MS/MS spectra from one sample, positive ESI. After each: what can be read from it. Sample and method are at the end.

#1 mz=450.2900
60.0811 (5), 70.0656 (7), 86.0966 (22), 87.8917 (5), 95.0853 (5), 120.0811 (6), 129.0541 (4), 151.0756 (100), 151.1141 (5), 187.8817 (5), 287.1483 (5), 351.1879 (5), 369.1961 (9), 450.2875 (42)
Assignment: Low-mass fragments fit 120.0811 C8H10N+, 86.0966 C5H12N+, 70.0656 C4H8N+. Often a marker: 86.0966 (leucine or isoleucine immonium); isomers are possible. Formula candidates: C22H44NO6S+ (84% of fragment height). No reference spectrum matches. RT = 4.2 min

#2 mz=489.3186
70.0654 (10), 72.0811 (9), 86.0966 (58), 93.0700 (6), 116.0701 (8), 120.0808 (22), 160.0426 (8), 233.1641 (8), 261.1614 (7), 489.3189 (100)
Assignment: Low-mass fragments fit 120.0808 C8H10N+, 116.0701 C5H10NO2+, 93.0700 C7H9+, 86.0966 C5H12N+, 72.0811 C4H10N+, 70.0654 C4H8N+. Often a marker: 120.0808 (phenylalanine immonium), 86.0966 (leucine or isoleucine immonium), 70.0654 (proline immonium); isomers are possible. No confident formula. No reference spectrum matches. RT = 4.2 min

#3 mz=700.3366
70.0655 (55, C4H8N+), 72.0811 (53, C4H10N+), 84.0446 (22, C4H6NO+), 84.0811 (28, C5H10N+), 86.0966 (100, C5H12N+), 102.0552 (8, C4H8NO2+), 110.0713 (21, C5H8N3+), 120.0809 (36, C8H10N+), 129.1026 (22, C6H13N2O+), 136.0761 (18, C8H10NO+), 180.1021 (27, C10H14NO2+), 285.1601 (8), 287.1062 (8), 410.1766 (15)
Assignment: C35H50N5O8S+; most likely C35H49N5O8S as [M+H]+. No structure assigned. A better scan would help confirm this. RT = 4.3 min

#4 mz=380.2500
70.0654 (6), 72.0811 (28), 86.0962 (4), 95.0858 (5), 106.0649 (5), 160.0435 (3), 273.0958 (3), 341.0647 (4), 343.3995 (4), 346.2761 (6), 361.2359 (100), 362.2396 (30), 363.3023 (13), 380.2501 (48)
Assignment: Low-mass fragments fit 72.0811 C4H10N+, 70.0654 C4H8N+. No confident formula. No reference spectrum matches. RT = 4.3 min

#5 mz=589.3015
70.0656 (32, C4H8N+), 72.0811 (24, C4H10N+), 84.0811 (16, C5H10N+), 86.0965 (72, C5H12N+), 120.0808 (25, C8H10N+), 299.1400 (23, C17H19N2O3+), 333.1828 (16, C21H23N3O+•), 346.1910 (35, C22H24N3O+), 348.2072 (29, C22H26N3O+), 406.2138 (18, C24H28N3O3+), 464.2184 (100, C26H30N3O5+), 465.2244 (68, C26H31N3O5+•), 466.2310 (9), 589.3026 (19, C33H41N4O6+ precursor)
Assignment: Best ion formula, uncertain: C33H41N4O6+. RT = 4.3 min.
Possible structures for C33H40N4O6 [M+H]+ (probability): CC=C1C(=CC2=NC(=Cc3[nH]c(CC4NC(=O)C(CC)=C4C)c(C)c3CCC(=O)O)C(CCC(=O)O)=C2C)NC(=O)C1C (in silico) (0.11); other (0.89)

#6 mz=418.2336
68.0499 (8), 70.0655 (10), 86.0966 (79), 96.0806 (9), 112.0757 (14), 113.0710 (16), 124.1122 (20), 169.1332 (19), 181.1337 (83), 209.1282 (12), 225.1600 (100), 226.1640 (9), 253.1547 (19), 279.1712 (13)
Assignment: Formula candidates: C22H32N3O5+ (96% of fragment height). If right, neutral C22H31N3O5, [M+H]+. If C22H32N3O5+: fragments: 279.1712 C15H23N2O3+, 253.1547 C13H21N2O3+, 225.1600 C12H21N2O2+, 209.1282 C11H17N2O2+, 181.1337 C10H17N2O+, 169.1332 C9H17N2O+, 124.1122 C8H14N+, 113.0710 C5H9N2O+, 112.0757 C6H10NO+, 96.0806 C6H10N+, 86.0966 C5H12N+, 70.0655 C4H8N+, 68.0499 C4H6N+. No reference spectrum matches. RT = 4.3 min

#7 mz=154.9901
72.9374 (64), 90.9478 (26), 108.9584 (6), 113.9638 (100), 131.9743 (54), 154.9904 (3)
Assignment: Likely inorganic or metal-containing ion. RT = 4.3 min

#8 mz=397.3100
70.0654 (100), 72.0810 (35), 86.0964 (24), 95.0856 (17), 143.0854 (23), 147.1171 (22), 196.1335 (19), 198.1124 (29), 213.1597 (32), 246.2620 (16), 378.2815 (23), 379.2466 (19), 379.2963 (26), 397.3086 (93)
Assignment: Low-mass fragments fit 147.1171 C11H15+, 143.0854 C11H11+, 95.0856 C7H11+, 86.0964 C5H12N+, 72.0810 C4H10N+, 70.0654 C4H8N+. Often a marker: 86.0964 (leucine or isoleucine immonium), 70.0654 (proline immonium); isomers are possible. No confident formula. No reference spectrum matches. RT = 4.3 min

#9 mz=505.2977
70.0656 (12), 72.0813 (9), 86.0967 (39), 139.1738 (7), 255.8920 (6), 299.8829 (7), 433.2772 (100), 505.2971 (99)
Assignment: Low-mass fragments fit 86.0967 C5H12N+, 72.0813 C4H10N+, 70.0656 C4H8N+. Often a marker: 86.0967 (leucine or isoleucine immonium); isomers are possible. No confident formula. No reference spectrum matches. RT = 4.3 min

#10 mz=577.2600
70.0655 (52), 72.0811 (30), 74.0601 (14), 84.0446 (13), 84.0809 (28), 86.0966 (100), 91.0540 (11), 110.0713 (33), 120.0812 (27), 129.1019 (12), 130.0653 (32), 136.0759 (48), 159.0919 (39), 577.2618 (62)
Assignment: Low-mass fragments fit 159.0919 C10H11N2+, 136.0759 C8H10NO+, 130.0653 C9H8N+, 120.0812 C8H10N+, 110.0713 C5H8N3+, 91.0540 C7H7+, 86.0966 C5H12N+, 84.0809 C5H10N+, 84.0446 C4H6NO+, 74.0601 C3H8NO+, 72.0811 C4H10N+, 70.0655 C4H8N+. Often a marker: 159.0919 (tryptophan immonium), 136.0759 (tyrosine immonium), 130.0653 (indole methylene); isomers are possible. Formula candidates: C25H41N2O13+ (88% of fragment height). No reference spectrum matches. RT = 4.3 min

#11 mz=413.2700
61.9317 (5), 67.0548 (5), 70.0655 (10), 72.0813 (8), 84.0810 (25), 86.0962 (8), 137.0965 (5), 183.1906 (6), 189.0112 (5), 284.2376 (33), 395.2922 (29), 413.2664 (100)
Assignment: Low-mass fragments fit 137.0965 C9H13O+, 86.0962 C5H12N+, 84.0810 C5H10N+, 72.0813 C4H10N+, 70.0655 C4H8N+, 67.0548 C5H7+. Often a marker: 86.0962 (leucine or isoleucine immonium), 84.0810 (lysine or pipecolate immonium), 70.0655 (proline immonium); isomers are possible. No confident formula. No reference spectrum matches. RT = 4.3 min

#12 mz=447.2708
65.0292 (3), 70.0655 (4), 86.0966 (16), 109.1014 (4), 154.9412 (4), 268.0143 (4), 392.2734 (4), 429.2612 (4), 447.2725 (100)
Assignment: Neutral losses: H2O to 429.2612. Low-mass fragments fit 109.1014 C8H13+, 86.0966 C5H12N+, 70.0655 C4H8N+. Often a marker: 86.0966 (leucine or isoleucine immonium), 70.0655 (proline immonium); isomers are possible. Formula candidates: C21H39N2O8+ (57% of fragment height). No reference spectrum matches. RT = 4.4 min

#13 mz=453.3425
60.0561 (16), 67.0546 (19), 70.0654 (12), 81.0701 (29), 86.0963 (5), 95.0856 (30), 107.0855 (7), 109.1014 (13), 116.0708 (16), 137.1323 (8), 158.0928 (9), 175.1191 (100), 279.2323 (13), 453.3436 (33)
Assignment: Low-mass fragments fit 158.0928 C6H12N3O2+, 137.1323 C10H17+, 116.0708 C5H10NO2+, 109.1014 C8H13+, 107.0855 C8H11+, 95.0856 C7H11+, 81.0701 C6H9+, 70.0654 C4H8N+, 67.0546 C5H7+. Formula candidates: C24H45N4O4+ (100% of fragment height). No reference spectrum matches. RT = 4.4 min

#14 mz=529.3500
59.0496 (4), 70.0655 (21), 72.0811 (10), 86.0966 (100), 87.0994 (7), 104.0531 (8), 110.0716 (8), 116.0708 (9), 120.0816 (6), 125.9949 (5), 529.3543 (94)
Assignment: Low-mass fragments fit 116.0708 C5H10NO2+, 110.0716 C5H8N3+, 86.0966 C5H12N+, 72.0811 C4H10N+, 70.0655 C4H8N+. Often a marker: 86.0966 (leucine or isoleucine immonium), 70.0655 (proline immonium); isomers are possible. No confident formula. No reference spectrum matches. RT = 4.4 min

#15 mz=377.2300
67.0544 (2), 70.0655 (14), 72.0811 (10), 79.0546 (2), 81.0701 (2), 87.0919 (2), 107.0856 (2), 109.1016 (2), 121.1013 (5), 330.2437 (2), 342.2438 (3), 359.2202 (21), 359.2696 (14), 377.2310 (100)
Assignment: Neutral losses: H2O to 359.2202. Low-mass fragments fit 121.1013 C9H13+, 109.1016 C8H13+, 107.0856 C8H11+, 87.0919 C4H11N2+, 81.0701 C6H9+, 79.0546 C6H7+, 72.0811 C4H10N+, 70.0655 C4H8N+, 67.0544 C5H7+. Often a marker: 70.0655 (proline immonium); isomers are possible. No confident formula. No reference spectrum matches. RT = 4.4 min

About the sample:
Sample origin: Mus musculus
Instrument: Q Exactive
Preparation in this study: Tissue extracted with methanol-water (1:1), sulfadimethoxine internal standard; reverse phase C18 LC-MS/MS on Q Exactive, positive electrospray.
Extract: methanol-water (1:1)
Material: caecum
Method: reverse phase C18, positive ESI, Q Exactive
Project: ABX 3D Mouse Plates 1-16
